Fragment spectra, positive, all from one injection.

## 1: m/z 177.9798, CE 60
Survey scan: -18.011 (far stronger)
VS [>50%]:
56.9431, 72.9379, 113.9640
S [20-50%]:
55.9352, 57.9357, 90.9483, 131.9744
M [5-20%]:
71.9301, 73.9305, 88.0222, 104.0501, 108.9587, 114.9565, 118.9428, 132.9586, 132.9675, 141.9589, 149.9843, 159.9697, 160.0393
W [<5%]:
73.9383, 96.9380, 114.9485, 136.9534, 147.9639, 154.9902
Likely inorganic or metal-containing ion. Estimated probability 0.80. Retention 0.2 min.

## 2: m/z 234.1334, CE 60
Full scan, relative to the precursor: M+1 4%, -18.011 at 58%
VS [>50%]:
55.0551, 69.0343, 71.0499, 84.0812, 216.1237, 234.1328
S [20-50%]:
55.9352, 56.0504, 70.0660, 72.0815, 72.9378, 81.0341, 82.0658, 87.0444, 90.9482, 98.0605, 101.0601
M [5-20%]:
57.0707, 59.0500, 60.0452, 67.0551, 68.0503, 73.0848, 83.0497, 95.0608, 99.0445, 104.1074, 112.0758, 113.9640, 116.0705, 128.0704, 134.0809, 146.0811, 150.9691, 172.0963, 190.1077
Precursor loses H2O to 216.1237, C6H10O5 to 72.0815. Fragments with one fitting formula: 112.0758 C6H10NO+, 104.1074 C5H14NO+, 101.0601 C5H9O2+, 99.0445 C5H7O2+, 98.0605 C5H8NO+, 95.0608 C5H7N2+, 87.0444 C4H7O2+, 84.0812 C5H10N+, 83.0497 C5H7O+, 82.0658 C5H8N+, 72.0815 C4H10N+, 71.0499 C4H7O+, 69.0343 C4H5O+, 68.0503 C4H6N+. Commonly read as 84.0812 (lysine or pipecolate immonium), though other structures fit. Retention 2.5 min.

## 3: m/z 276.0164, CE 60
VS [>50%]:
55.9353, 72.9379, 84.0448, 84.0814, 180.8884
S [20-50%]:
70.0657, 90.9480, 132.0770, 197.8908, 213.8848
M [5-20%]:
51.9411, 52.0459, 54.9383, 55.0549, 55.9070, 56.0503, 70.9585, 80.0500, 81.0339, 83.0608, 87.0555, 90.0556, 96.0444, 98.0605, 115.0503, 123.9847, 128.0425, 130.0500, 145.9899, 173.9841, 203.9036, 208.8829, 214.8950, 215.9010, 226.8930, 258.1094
Precursor loses C8H13NO5 to 72.9379. Fragments with one fitting formula: 130.0500 C5H8NO3+, 98.0605 C5H8NO+, 96.0444 C5H6NO+, 90.0556 C3H8NO2+, 84.0448 C4H6NO+, 81.0339 C5H5O+, 80.0500 C5H6N+, 70.0657 C4H8N+, 55.0549 C4H7+. Commonly read as 84.0448 (glutamate or glutamine fragment), 70.0657 (proline immonium), though other structures fit. The spectrum may be mixed. Retention 1.9 min.

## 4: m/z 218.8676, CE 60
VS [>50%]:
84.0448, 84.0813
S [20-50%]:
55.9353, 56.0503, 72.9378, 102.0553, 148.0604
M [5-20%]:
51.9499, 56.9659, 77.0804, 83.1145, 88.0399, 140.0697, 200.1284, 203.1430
Unassigned. The spectrum may be mixed. Retention 2.1 min.

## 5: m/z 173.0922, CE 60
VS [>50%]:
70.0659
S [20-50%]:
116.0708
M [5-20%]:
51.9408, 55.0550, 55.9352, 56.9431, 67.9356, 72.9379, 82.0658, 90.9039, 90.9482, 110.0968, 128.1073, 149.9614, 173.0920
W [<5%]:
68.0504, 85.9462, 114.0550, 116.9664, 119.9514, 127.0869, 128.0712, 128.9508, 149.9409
Ion C7H13N2O3+, likely [M+H]+ of C7H12N2O3; structure open. Class: Carboxylic acids and derivatives. Estimated probability 0.76. The spectrum may be mixed. Retention 2.3 min.
Ranked candidates for C7H12N2O3 [M+H]+: Glycyl-L-proline, NCC(=O)N1CCCC1C(=O)O: 0.28; other: 0.72
Assigned peaks: 173.0920 C7H13N2O3+ precursor; 116.0708 C5H10NO2+ (C2H3NO lost); 82.0658 C5H8N+ (C2H5NO3 lost); 70.0659 C4H8N+ (C3H5NO3 lost); 55.0550 C4H7+ (C3H6N2O3 lost)

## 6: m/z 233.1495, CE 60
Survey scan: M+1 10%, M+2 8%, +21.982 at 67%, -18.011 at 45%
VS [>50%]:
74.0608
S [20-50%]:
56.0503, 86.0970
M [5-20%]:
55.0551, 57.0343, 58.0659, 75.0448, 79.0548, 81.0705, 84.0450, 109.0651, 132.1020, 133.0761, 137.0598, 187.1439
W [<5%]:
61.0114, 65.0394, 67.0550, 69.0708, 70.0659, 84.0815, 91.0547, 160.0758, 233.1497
Ion C10H21N2O4+, likely [M+H]+ of C10H20N2O4; structure open. Class: Carboxylic acids and derivatives. Estimated probability 0.95. Retention 3.0 min.
Ranked candidates for C10H20N2O4 [M+H]+: Threonylleucine, CC(C)CC(NC(=O)C(N)C(C)O)C(=O)O: 0.30; Thr-Ile, CCC(C)C(NC(=O)C(N)C(C)O)C(=O)O: 0.10; other: 0.60
Assigned peaks: 233.1497 C10H21N2O4+ precursor; 187.1439 C9H19N2O2+ (CH2O2 lost); 137.0598 C8H9O2+ (C2H12N2O2 lost); 133.0761 C8H9N2+ (C2H12O4 lost); 132.1020 C6H14NO2+ (C4H7NO2 lost); 109.0651 C7H9O+ (C3H12N2O3 lost); 91.0547 C7H7+ (C3H14N2O4 lost); 86.0970 C5H12N+ (C5H9NO4 lost); 84.0815 C5H10N+ (C5H11NO4 lost); 84.0450 C4H6NO+ (C6H15NO3 lost); 81.0705 C6H9+ (C4H12N2O4 lost); 79.0548 C6H7+ (C4H14N2O4 lost); 75.0448 C3H7O2+ (C7H14N2O2 lost); 74.0608 C3H8NO+ (C7H13NO3 lost); 69.0708 C5H9+ (C5H12N2O4 lost); 67.0550 C5H7+ (C5H14N2O4 lost); 58.0659 C3H8N+ (C7H13NO4 lost); 57.0343 C3H5O+ (C7H16N2O3 lost); 56.0503 C3H6N+ (C7H15NO4 lost); 55.0551 C4H7+ (C6H14N2O4 lost)

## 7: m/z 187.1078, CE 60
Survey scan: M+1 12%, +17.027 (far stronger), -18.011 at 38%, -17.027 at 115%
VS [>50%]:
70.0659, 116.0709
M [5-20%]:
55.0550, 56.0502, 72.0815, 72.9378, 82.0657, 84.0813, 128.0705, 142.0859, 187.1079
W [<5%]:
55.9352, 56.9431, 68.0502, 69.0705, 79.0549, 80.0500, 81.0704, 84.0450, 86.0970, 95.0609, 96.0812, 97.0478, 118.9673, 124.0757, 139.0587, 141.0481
[M+H]+ of C8H14N2O3; probably Alanyl-proline, CC(N)C(=O)N1CCCC1C(=O)O or a near isomer. Class: Carboxylic acids and derivatives. Estimated probability 0.75. Retention 2.8 min.
Ranked candidates for C8H14N2O3 [M+H]+: Alanyl-proline, CC(N)C(=O)N1CCCC1C(=O)O: 0.75; other: 0.25
Assigned peaks: 187.1079 C8H15N2O3+ precursor; 142.0859 C7H12NO2+ (CH3NO lost); 128.0705 C6H10NO2+ (C2H5NO lost); 116.0709 C5H10NO2+ (C3H5NO lost); 96.0812 C6H10N+ (C2H5NO3 lost); 86.0970 C5H12N+ (C3H3NO3 lost); 84.0813 C5H10N+ (C3H5NO3 lost); 84.0450 C4H6NO+ (C4H9NO2 lost); 82.0657 C5H8N+ (C3H7NO3 lost); 72.0815 C4H10N+ (C4H5NO3 lost); 70.0659 C4H8N+ (C4H7NO3 lost); 56.0502 C3H6N+ (C5H9NO3 lost); 55.0550 C4H7+ (C4H8N2O3 lost)

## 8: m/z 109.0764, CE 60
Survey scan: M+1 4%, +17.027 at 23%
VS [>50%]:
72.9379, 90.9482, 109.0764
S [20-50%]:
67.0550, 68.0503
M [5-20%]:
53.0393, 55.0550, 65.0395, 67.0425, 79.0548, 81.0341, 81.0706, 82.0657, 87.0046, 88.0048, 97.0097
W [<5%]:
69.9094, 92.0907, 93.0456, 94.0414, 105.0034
Composition C6H9N2+; not identified further. Possibly formed in the source. Retention 2.6 min.

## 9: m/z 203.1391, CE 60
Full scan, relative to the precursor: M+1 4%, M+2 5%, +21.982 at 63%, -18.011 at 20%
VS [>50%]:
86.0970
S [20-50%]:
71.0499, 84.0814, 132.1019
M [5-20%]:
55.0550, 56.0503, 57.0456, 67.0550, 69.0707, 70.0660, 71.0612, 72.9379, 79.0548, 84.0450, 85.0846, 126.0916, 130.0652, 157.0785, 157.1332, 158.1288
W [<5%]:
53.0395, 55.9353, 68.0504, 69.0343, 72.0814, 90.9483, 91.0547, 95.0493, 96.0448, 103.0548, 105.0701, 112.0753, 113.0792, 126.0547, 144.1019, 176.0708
Ion C9H19N2O3+, likely [M+H]+ of C9H18N2O3; structure open. Estimated probability 0.87. Retention 3.1 min.
Ranked candidates for C9H18N2O3 [M+H]+: Ala-Ile, CCC(C)C(NC(=O)C(C)N)C(=O)O: 0.07; Ala-Leu, CC(C)CC(NC(=O)C(C)N)C(=O)O: 0.05; other: 0.88
Assigned peaks: 132.1019 C6H14NO2+ (C3H5NO lost); 126.0916 C7H12NO+ (C2H7NO2 lost); 86.0970 C5H12N+ (C4H7NO3 lost); 84.0814 C5H10N+ (C4H9NO3 lost); 84.0450 C4H6NO+ (C5H13NO2 lost); 79.0548 C6H7+ (C3H12N2O3 lost); 72.0814 C4H10N+ (C5H9NO3 lost); 71.0612 C3H7N2+ (C6H12O3 lost); 71.0499 C4H7O+ (C5H12N2O2 lost); 70.0660 C4H8N+ (C5H11NO3 lost); 69.0707 C5H9+ (C4H10N2O3 lost); 67.0550 C5H7+ (C4H12N2O3 lost); 57.0456 C2H5N2+ (C7H14O3 lost); 56.0503 C3H6N+ (C6H13NO3 lost); 55.0550 C4H7+ (C5H12N2O3 lost)

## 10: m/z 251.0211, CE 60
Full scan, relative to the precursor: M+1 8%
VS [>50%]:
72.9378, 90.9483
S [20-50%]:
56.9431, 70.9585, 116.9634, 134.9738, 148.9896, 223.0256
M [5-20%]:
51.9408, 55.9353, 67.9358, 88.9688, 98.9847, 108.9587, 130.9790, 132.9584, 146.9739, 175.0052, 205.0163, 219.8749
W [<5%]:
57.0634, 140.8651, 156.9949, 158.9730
Likely inorganic or metal-containing ion. Estimated probability 0.80. Retention 2.2 min.

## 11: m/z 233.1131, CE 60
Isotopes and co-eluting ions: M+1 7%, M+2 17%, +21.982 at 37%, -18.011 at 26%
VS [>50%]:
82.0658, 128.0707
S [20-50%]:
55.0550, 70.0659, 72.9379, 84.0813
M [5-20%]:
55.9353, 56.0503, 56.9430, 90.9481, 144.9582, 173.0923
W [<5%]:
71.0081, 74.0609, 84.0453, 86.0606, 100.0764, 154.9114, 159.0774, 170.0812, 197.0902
Ion C9H17N2O5+, likely [M+H]+ of C9H16N2O5; structure open. Class: Carboxylic acids and derivatives. Estimated probability 0.75. Retention 1.9 min.
Ranked candidates for C9H16N2O5 [M+H]+: N-acetyl-LL-2,6-diaminopimelic acid, CC(=O)NC(CCCC(N)C(=O)O)C(=O)O: 0.21; NC(CCCC(N)C(=O)CC(=O)O)C(=O)O (in silico): 0.03; other: 0.76
Assigned peaks: 173.0923 C7H13N2O3+ (C2H4O2 lost); 128.0707 C6H10NO2+ (C3H7NO3 lost); 84.0813 C5H10N+ (C4H7NO5 lost); 82.0658 C5H8N+ (C4H9NO5 lost); 70.0659 C4H8N+ (C5H9NO5 lost); 56.0503 C3H6N+ (C6H11NO5 lost); 55.0550 C4H7+ (C5H10N2O5 lost)

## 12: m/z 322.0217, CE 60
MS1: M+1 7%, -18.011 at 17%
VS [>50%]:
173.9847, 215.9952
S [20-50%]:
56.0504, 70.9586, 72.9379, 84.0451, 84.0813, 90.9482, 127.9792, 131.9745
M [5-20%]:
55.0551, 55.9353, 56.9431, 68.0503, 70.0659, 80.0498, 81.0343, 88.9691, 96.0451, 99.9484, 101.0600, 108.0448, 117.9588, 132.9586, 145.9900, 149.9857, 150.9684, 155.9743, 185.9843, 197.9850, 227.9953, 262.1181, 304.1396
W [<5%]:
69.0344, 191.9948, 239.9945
Precursor loses C6H8O6 to 145.9900. Fragments with one fitting formula: 108.0448 C6H6NO+, 101.0600 C5H9O2+, 96.0451 C5H6NO+, 84.0813 C5H10N+, 84.0451 C4H6NO+, 81.0343 C5H5O+, 80.0498 C5H6N+. Commonly read as 84.0813 (lysine or pipecolate immonium), 84.0451 (glutamate or glutamine fragment), though other structures fit. Retention 1.8 min.

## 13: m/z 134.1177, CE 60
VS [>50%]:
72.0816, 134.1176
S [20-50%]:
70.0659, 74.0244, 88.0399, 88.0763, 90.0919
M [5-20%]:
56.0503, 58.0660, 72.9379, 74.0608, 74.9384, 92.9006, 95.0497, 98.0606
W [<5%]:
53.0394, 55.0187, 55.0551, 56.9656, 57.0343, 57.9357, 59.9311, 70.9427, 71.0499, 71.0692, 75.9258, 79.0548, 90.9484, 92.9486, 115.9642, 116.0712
Tentatively bis(2-hydroxyethyl)-dimethylazanium, C[N+](C)(CCO)CCO (C6H16NO2, [M]+). Class: Organonitrogen compounds. Estimated probability 0.52. The spectrum may be mixed. Retention 1.5 min.
Ranked candidates for C6H16NO2 [M]+: bis(2-hydroxyethyl)-dimethylazanium, C[N+](C)(CCO)CCO: 0.52; other: 0.48
Assigned peaks: 134.1176 C6H16NO2+ precursor; 90.0919 C4H12NO+ (C2H4O lost); 88.0763 C4H10NO+ (C2H6O lost); 74.0608 C3H8NO+ (C3H8O lost); 72.0816 C4H10N+ (C2H6O2 lost); 71.0499 C4H7O+ (C2H9NO lost); 70.0659 C4H8N+ (C2H8O2 lost); 58.0660 C3H8N+ (C3H8O2 lost); 57.0343 C3H5O+ (C3H11NO lost); 56.0503 C3H6N+ (C3H10O2 lost); 55.0187 C3H3O+ (C3H13NO lost); 53.0394 C4H5+ (C2H11NO2 lost)

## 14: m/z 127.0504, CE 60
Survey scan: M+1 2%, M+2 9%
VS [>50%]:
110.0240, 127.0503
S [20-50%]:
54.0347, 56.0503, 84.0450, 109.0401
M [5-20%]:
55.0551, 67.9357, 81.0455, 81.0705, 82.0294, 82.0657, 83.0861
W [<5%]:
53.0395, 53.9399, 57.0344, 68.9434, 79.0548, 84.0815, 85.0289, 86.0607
[M+H]+ of C5H6N2O2, probably Thymine, Cc1cnc(O)nc1O. Class: Diazines. Estimated probability 0.84. Retention 3.0 min.
Ranked candidates for C5H6N2O2 [M+H]+: Thymine, Cc1cnc(O)nc1O: 0.84; other: 0.16
Assigned peaks: 127.0503 C5H7N2O2+ precursor; 110.0240 C5H4NO2+ (NH3 lost); 109.0401 C5H5N2O+ (H2O lost); 85.0289 C4H5O2+ (CH2N2 lost); 84.0450 C4H6NO+ (HNCO lost); 82.0294 C4H4NO+ (CH3NO lost); 81.0455 C4H5N2+ (CH2O2 lost); 56.0503 C3H6N+ (C2HNO2 lost); 55.0551 C4H7+ (CN2O2 lost); 54.0347 C3H4N+ (C2H3NO2 lost)

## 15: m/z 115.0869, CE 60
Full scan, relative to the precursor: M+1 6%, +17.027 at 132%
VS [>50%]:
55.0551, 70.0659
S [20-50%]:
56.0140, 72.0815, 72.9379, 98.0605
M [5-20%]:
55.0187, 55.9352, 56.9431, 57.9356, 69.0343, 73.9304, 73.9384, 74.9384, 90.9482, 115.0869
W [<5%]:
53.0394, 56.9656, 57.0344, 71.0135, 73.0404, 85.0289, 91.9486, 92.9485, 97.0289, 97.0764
Ion C5H11N2O+, likely [M+H]+ of C5H10N2O; structure open. Estimated probability 0.72. Retention 1.6 min.
Ranked candidates for C5H10N2O [M+H]+: 1,3-diazepan-2-one, O=C1NCCCCN1: 0.50; pyrrolidine-1-carboxamide, NC(=O)N1CCCC1: 0.09; 4-isocyanatobutan-1-amine, NCCCCN=C=O: 0.05; other: 0.36
Assigned peaks: 115.0869 C5H11N2O+ precursor; 98.0605 C5H8NO+ (NH3 lost); 72.0815 C4H10N+ (HNCO lost); 70.0659 C4H8N+ (CH3NO lost); 69.0343 C4H5O+ (CH6N2 lost); 56.0140 C2H2NO+ (C3H9N lost); 55.0551 C4H7+ (CH4N2O lost); 55.0187 C3H3O+ (C2H8N2 lost); 53.0394 C4H5+ (CH6N2O lost)

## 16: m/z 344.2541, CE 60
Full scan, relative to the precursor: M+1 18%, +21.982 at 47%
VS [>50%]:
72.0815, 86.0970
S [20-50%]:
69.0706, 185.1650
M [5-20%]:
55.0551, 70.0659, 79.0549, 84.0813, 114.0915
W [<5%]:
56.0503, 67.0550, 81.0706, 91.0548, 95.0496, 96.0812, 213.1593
Tentatively Val-Ile-Ile, CCC(C)C(NC(=O)C(NC(=O)C(N)C(C)C)C(C)CC)C(=O)O or a related isomer (C17H33N3O4, [M+H]+). Class: Polypeptides. Estimated probability 0.50. Retention 3.4 min.
Assigned peaks: 185.1650 C10H21N2O+ (C7H13NO3 lost); 114.0915 C6H12NO+; 91.0548 C7H7+; 86.0970 C5H12N+; 84.0813 C5H10N+; 79.0549 C6H7+; 72.0815 C4H10N+; 70.0659 C4H8N+; 69.0706 C5H9+; 56.0503 C3H6N+; 55.0551 C4H7+

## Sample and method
Source: Rattus norvegicus
MS platform: Thermo Q Exactive Orbitrap
Time: 2 weeks
Dose: 0.315 g/kg body weight
Material: feces
Treatment: Rhododendron molle extract
Health: CCl4-induced liver fibrosis
Study: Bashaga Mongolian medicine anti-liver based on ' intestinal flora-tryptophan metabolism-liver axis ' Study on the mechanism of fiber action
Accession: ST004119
